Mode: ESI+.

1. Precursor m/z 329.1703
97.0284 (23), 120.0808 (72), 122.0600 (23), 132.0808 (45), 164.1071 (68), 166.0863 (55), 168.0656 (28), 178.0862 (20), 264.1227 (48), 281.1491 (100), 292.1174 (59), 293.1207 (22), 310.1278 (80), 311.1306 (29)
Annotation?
Best ion formula, uncertain: C15H25N2O6+. (p = 0.59). RT 24 s.
Annotated peaks: m/z 97.0284 C5H5O2+ | m/z 120.0808 C8H10N+ | m/z 122.0600 C7H8NO+ | m/z 132.0808 C9H10N+ | m/z 164.1071 C10H14NO+ | m/z 166.0863 C9H12NO2+ | m/z 168.0656 C8H10NO3+ | m/z 178.0862 C10H12NO2+ | m/z 264.1227 C14H18NO4+ (loss of CH7NO2) | m/z 281.1491 C14H21N2O4+ (loss of CH4O2)

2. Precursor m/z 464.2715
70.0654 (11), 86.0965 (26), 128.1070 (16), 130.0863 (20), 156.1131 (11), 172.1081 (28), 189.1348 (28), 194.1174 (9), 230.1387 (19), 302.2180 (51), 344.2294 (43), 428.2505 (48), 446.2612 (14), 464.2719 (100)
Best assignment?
Precursor loses H2O to 446.2612, 2 H2O to 428.2505, C6H10O5 to 302.2180. Low-mass fragments fit 156.1131 C7H14N3O+, 130.0863 C6H12NO2+, 128.1070 C7H14NO+, 86.0965 C5H12N+, 70.0654 C4H8N+. Formula candidates: C19H38N5O8+, score 0.38. RT 28 s.

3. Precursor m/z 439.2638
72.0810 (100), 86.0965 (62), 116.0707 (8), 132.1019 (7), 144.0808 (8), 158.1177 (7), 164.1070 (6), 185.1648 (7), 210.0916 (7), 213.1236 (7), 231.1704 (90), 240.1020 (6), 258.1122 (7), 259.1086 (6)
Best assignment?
Low-mass fragments fit 164.1070 C10H14NO+, 158.1177 C8H16NO2+, 144.0808 C10H10N+, 116.0707 C5H10NO2+, 86.0965 C5H12N+, 72.0810 C4H10N+. Formula candidates: C19H39N2O9+, score 0.18. RT 34 s.

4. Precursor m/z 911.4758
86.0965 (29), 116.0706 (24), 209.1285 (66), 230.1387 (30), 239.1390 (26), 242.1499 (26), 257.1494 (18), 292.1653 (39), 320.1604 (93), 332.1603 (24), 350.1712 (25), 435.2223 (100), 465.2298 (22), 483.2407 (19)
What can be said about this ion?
Low-mass fragments fit 116.0706 C5H10NO2+, 86.0965 C5H12N+. RT 35 s.

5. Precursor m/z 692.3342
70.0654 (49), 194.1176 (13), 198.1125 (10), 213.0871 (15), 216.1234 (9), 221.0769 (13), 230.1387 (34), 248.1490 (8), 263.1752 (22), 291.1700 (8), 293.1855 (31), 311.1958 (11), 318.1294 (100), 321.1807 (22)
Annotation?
Low-mass fragments fit 70.0654 C4H8N+. RT 37 s.

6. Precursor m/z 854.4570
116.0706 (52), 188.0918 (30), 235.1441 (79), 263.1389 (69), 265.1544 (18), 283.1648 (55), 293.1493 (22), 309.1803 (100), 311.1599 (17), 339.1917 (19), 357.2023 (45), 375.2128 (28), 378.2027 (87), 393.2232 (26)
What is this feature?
Low-mass fragments fit 116.0706 C5H10NO2+. RT 38 s.

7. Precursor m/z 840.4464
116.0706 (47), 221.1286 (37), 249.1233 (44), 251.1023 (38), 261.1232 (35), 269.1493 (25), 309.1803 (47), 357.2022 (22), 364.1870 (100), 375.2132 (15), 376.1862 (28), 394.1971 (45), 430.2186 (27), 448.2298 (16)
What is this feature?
Low-mass fragments fit 116.0706 C5H10NO2+. RT 39 s.

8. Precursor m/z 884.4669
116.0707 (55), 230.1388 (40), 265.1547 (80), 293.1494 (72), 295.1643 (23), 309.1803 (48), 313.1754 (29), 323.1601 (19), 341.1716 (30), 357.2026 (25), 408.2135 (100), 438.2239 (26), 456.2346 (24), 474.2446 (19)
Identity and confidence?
Best ion formula, uncertain: C34H66N11O16+. Another ion of the same compound would help confirm this. (p = 0.70). RT 39 s.
Annotated peaks: m/z 116.0707 C5H10NO2+ | m/z 265.1547 C14H21N2O3+ | m/z 295.1643 C15H23N2O4+ | m/z 309.1803 C16H25N2O4+ | m/z 313.1754 C15H25N2O5+

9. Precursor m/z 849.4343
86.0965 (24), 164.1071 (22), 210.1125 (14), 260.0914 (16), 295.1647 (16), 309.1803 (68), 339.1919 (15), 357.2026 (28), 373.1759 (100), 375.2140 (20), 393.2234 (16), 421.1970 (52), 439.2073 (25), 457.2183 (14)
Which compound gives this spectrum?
Low-mass fragments fit 164.1071 C10H14NO+, 86.0965 C5H12N+. RT 40 s.

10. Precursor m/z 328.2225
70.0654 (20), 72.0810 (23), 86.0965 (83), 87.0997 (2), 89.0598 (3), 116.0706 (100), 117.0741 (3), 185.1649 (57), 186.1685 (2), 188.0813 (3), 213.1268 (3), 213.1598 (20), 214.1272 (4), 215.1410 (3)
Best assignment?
[M+H]+ of C16H29N3O4; a weak lead is Leu-Val-Pro, CC(C)CC(N)C(=O)NC(C(=O)N1CCCC1C(=O)O)C(C)C or something close to it. Likely class: Carboxylic acids and derivatives. (p = 0.52). RT 41 s.
Annotated peaks: m/z 70.0654 C4H8N+ | m/z 72.0810 C4H10N+ | m/z 86.0965 C5H12N+ | m/z 116.0706 C5H10NO2+ | m/z 185.1649 C10H21N2O+ | m/z 213.1598 C11H21N2O2+
Possible structures for C16H29N3O4 [M+H]+ (probability): Ile-Val-Pro, CCC(C)C(N)C(=O)NC(C(=O)N1CCCC1C(=O)O)C(C)C 10% | Val-Ile-Pro, CCC(C)C(NC(=O)C(N)C(C)C)C(=O)N1CCCC1C(=O)O 8% | Leu-Val-Pro, CC(C)CC(N)C(=O)NC(C(=O)N1CCCC1C(=O)O)C(C)C 6% | Val-Leu-Pro, CC(C)CC(NC(=O)C(N)C(C)C)C(=O)N1CCCC1C(=O)O 4% | none of these 72%

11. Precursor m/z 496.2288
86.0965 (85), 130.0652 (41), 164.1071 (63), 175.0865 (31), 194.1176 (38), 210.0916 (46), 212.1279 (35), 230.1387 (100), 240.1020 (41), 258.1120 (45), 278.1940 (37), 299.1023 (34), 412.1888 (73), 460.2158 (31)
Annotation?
Low-mass fragments fit 164.1071 C10H14NO+, 130.0652 C9H8N+, 86.0965 C5H12N+. RT 44 s.

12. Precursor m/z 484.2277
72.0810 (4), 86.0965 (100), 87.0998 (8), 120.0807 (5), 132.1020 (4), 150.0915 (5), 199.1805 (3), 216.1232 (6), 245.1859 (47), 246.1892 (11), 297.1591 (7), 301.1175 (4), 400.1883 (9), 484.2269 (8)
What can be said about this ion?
Best ion formula, uncertain: C20H35N3NaO9+. A better scan would help confirm this. (p = 0.67). RT 44 s.
Annotated peaks: m/z 72.0810 C4H10N+ | m/z 86.0965 C5H12N+ | m/z 120.0807 C8H10N+ | m/z 132.1020 C6H14NO2+ | m/z 150.0915 C9H12NO+ | m/z 216.1232 C10H18NO4+ | m/z 245.1859 C12H25N2O3+ | m/z 297.1591 C18H21N2O2+ | m/z 484.2269 C20H35N3NaO9+ precursor

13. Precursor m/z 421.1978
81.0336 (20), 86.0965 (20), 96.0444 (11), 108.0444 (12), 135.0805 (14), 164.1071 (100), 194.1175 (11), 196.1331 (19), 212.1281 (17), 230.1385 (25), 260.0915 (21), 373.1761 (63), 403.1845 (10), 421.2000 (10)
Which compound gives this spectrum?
Low-mass fragments fit 164.1071 C10H14NO+, 135.0805 C9H11O+, 108.0444 C6H6NO+, 96.0444 C5H6NO+, 86.0965 C5H12N+, 81.0336 C5H5O+. Formula candidates: C21H29N2O7+, score 0.46. RT 45 s.

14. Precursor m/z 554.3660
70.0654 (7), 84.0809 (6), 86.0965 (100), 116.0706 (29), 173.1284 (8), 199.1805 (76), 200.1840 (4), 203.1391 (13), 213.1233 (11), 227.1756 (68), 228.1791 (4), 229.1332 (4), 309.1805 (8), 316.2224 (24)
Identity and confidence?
Low-mass fragments fit 116.0706 C5H10NO2+, 86.0965 C5H12N+, 84.0809 C5H10N+, 70.0654 C4H8N+. RT 47 s.

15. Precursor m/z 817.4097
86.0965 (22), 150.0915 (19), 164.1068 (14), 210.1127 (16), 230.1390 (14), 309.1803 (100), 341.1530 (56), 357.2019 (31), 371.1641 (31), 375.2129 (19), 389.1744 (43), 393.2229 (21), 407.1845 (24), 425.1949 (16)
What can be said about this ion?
Low-mass fragments fit 150.0915 C9H12NO+, 86.0965 C5H12N+. RT 48 s.

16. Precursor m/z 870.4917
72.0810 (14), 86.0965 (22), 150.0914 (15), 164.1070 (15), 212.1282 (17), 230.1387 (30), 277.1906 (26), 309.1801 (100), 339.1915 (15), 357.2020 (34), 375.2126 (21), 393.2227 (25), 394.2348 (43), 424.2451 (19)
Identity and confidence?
Low-mass fragments fit 150.0914 C9H12NO+, 86.0965 C5H12N+, 72.0810 C4H10N+. RT 49 s.

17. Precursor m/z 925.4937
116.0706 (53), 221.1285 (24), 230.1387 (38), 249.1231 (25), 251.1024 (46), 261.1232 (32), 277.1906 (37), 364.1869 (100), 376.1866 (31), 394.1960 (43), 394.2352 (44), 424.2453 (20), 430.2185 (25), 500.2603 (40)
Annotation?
Low-mass fragments fit 116.0706 C5H10NO2+. RT 50 s.

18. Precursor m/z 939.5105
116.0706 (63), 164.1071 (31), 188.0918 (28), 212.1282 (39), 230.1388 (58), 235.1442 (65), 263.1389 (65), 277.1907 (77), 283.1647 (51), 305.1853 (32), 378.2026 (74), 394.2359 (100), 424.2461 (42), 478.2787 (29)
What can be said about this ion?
Low-mass fragments fit 164.1071 C10H14NO+, 116.0706 C5H10NO2+. RT 51 s.

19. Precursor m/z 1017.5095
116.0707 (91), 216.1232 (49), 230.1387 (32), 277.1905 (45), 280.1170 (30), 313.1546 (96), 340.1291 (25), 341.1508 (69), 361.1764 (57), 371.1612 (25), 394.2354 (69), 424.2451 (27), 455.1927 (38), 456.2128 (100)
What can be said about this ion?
Low-mass fragments fit 116.0707 C5H10NO2+. RT 51 s.

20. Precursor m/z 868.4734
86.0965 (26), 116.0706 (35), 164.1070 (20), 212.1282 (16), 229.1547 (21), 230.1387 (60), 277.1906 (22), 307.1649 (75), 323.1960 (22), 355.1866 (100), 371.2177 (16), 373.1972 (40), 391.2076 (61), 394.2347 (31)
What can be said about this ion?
Low-mass fragments fit 164.1070 C10H14NO+, 116.0706 C5H10NO2+, 86.0965 C5H12N+. RT 52 s.

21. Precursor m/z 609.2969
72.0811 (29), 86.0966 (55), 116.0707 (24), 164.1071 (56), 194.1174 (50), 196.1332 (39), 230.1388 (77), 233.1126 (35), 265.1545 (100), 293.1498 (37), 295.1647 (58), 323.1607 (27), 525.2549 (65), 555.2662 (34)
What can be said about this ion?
Precursor loses 3 H2O to 555.2662. Low-mass fragments fit 164.1071 C10H14NO+, 116.0707 C5H10NO2+, 86.0966 C5H12N+, 72.0811 C4H10N+. Formula candidates: C25H45N4O13+, score 0.09. RT 52 s.

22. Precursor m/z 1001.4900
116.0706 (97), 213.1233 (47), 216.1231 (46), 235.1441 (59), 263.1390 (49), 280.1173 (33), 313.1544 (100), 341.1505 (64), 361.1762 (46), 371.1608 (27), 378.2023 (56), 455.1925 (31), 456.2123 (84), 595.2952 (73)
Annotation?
Low-mass fragments fit 116.0706 C5H10NO2+. RT 54 s.

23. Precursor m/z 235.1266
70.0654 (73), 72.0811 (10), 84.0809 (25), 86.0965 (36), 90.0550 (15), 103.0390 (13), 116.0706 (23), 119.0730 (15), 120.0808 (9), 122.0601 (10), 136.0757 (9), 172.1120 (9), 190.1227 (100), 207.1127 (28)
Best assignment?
Low-mass fragments fit 172.1120 C12H14N+, 120.0808 C8H10N+, 84.0809 C5H10N+, 72.0811 C4H10N+, 70.0654 C4H8N+. RT 54 s.

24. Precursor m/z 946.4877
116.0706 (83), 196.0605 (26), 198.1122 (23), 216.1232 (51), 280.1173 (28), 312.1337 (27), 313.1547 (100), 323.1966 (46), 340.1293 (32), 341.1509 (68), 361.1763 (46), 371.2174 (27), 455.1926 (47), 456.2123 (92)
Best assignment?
Low-mass fragments fit 116.0706 C5H10NO2+. RT 55 s.

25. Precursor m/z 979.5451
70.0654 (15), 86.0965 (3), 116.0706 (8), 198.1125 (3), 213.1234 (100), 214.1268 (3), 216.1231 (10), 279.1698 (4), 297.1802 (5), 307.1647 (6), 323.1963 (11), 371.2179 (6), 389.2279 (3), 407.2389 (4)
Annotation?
Low-mass fragments fit 116.0706 C5H10NO2+, 70.0654 C4H8N+. RT 56 s.

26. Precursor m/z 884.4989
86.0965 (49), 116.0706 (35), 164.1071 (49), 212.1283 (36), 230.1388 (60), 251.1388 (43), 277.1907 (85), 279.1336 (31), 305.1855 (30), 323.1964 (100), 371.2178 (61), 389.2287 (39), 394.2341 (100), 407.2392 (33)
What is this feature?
Low-mass fragments fit 164.1071 C10H14NO+, 116.0706 C5H10NO2+, 86.0965 C5H12N+. RT 56 s.

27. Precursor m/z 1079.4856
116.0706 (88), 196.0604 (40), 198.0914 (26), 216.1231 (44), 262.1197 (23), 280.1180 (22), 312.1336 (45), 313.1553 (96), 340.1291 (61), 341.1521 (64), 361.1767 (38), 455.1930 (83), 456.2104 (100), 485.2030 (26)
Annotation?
Low-mass fragments fit 116.0706 C5H10NO2+. RT 57 s.

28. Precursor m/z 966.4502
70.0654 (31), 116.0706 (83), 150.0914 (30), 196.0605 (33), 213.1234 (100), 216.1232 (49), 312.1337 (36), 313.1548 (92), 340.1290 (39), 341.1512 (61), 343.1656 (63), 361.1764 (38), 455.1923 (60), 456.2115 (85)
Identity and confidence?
Low-mass fragments fit 150.0914 C9H12NO+, 116.0706 C5H10NO2+, 70.0654 C4H8N+. RT 58 s.

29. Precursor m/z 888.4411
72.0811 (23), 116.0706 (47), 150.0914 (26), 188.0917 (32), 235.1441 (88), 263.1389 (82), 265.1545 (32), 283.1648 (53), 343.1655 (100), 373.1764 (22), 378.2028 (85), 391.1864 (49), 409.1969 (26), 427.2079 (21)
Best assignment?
Low-mass fragments fit 150.0914 C9H12NO+, 116.0706 C5H10NO2+, 72.0811 C4H10N+. RT 59 s.

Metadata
Organism or sample type: Homo sapiens
Mass spectrometer: Q Exactive
Study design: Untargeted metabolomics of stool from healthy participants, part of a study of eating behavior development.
Sample metadata: clinical group: healthy; material: stool; extract: ethanol-water (9:1); method: C18 RP-UHPLC, Q Exactive, positive mode
Dataset: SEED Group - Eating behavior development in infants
Tags: Metabolomics
Repository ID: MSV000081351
